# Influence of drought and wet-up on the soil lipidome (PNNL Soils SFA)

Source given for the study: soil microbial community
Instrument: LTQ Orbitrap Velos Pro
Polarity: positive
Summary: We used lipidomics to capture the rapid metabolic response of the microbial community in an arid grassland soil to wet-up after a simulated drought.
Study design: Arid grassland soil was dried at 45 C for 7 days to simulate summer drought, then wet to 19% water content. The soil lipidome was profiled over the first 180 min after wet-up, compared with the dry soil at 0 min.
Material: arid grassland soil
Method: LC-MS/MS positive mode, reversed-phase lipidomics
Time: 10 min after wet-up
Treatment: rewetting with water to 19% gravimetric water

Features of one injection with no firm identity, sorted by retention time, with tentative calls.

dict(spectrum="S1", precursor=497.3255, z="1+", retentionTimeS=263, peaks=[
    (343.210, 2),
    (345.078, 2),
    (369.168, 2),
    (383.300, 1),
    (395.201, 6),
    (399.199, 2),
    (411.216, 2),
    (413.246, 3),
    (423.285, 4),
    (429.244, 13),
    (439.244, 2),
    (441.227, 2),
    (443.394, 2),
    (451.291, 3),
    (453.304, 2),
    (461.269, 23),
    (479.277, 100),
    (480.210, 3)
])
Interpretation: Ion formula C31H45O5+; adduct and structure open. This scan alone may not settle the call. Some main peaks are unassigned, so the spectrum may be mixed.

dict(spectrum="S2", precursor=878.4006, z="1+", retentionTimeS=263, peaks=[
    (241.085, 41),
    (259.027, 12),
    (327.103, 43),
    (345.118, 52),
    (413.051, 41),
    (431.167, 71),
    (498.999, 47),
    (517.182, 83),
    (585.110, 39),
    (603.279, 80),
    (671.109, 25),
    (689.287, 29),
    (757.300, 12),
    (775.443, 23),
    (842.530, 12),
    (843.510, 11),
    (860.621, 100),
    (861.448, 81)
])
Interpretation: Ion formula probably C40H64NO20+. Another ion of the same compound would help confirm this.

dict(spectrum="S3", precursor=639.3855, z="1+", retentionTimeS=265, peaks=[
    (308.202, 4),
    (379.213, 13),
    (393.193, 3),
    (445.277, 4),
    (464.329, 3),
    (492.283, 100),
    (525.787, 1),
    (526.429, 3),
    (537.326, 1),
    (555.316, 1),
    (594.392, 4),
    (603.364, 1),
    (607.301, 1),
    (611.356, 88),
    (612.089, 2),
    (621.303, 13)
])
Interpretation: Ion formula probably C34H51N6O6+. This scan alone may not settle the call.
Peaks:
  611.356: C32H47N6O6+ (C2H4 lost)
